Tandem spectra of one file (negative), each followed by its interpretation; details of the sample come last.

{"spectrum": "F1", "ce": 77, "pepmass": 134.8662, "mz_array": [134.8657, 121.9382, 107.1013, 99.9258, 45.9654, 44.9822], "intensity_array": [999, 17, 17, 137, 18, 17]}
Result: Likely inorganic or metal-containing ion. (p = 0.65) The spectrum may be mixed. RT = 15.1 min

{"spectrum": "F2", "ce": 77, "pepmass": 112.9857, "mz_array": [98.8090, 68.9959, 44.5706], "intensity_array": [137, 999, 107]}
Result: [M-H]- of C2HF3O2, probably Trifluoroacetic acid, O=C(O)C(F)(F)F. Class: Carboxylic acids and derivatives. This scan alone may not settle the call. (p = 0.77). RT = 15.0 min.
Annotated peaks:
  m/z 68.9959 CF3-
Possible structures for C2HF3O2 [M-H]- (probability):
  Trifluoroacetic acid, O=C(O)C(F)(F)F 77%
  other 23%

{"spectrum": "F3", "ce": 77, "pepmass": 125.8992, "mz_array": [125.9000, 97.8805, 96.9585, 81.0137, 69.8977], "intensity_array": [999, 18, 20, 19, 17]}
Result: Likely inorganic or metal-containing ion. (p = 0.65). RT = 13.2 min

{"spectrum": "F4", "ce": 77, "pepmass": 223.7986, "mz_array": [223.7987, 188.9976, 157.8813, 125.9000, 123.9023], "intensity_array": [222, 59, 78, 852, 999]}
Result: Likely inorganic or metal-containing ion. (p = 0.65). RT = 14.2 min

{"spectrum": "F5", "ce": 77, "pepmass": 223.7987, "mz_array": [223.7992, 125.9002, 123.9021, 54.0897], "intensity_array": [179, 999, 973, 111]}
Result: Likely inorganic or metal-containing ion. This scan alone may not settle the call. (p = 0.78). RT = 17.9 min

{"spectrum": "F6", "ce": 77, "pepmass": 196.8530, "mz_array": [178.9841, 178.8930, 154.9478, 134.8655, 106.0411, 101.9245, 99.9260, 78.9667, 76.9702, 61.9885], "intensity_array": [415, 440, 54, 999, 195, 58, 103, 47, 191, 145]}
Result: Likely inorganic or metal-containing ion. (p = 0.80) The spectrum may be mixed. RT = 18.6 min

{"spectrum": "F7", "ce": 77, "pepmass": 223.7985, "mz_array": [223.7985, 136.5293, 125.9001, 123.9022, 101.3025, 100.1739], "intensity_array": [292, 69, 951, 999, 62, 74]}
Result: Likely inorganic or metal-containing ion. This scan alone may not settle the call. (p = 0.78). RT = 14.7 min

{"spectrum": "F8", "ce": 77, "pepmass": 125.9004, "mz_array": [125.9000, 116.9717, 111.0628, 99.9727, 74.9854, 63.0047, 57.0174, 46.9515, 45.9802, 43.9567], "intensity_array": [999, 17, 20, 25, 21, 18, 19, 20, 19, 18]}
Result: Likely inorganic or metal-containing ion. (p = 0.65). RT = 15.1 min

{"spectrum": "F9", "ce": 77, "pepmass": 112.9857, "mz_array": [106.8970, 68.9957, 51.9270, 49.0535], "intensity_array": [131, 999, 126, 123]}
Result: Tentatively Trifluoroacetic acid, O=C(O)C(F)(F)F (C2HF3O2, [M-H]-). Class: Carboxylic acids and derivatives. (p = 0.56). RT = 13.0 min.
Annotated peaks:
  m/z 68.9957 CF3-
Possible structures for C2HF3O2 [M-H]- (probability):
  Trifluoroacetic acid, O=C(O)C(F)(F)F 56%
  2,2-difluoro-2-hydroxyacetyl fluoride, O=C(F)C(O)(F)F 12%
  3,3,4-trifluorodioxetane, FC1OOC1(F)F 5%
  other 27%

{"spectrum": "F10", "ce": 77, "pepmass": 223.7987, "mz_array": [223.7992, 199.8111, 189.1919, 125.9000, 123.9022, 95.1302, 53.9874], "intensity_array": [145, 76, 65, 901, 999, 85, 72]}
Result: Likely inorganic or metal-containing ion. (p = 0.65). RT = 15.3 min

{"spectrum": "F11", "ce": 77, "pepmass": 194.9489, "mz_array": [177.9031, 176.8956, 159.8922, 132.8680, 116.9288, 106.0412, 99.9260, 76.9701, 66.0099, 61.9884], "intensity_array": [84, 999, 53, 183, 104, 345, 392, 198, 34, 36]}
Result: Likely inorganic or metal-containing ion. (p = 0.80) The spectrum may be mixed. RT = 19.6 min

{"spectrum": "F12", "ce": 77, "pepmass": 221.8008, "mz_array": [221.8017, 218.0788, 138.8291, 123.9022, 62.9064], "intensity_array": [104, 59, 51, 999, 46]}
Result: Likely inorganic or metal-containing ion. (p = 0.65). RT = 14.3 min

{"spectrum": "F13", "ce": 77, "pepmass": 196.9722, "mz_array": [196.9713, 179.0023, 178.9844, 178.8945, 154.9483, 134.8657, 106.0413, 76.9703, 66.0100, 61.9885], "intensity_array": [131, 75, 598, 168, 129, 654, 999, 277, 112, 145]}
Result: Likely inorganic or metal-containing ion. (p = 0.80) The spectrum may be mixed. RT = 19.8 min

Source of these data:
Instrument: Thermo Orbitrap Exploris 240
Run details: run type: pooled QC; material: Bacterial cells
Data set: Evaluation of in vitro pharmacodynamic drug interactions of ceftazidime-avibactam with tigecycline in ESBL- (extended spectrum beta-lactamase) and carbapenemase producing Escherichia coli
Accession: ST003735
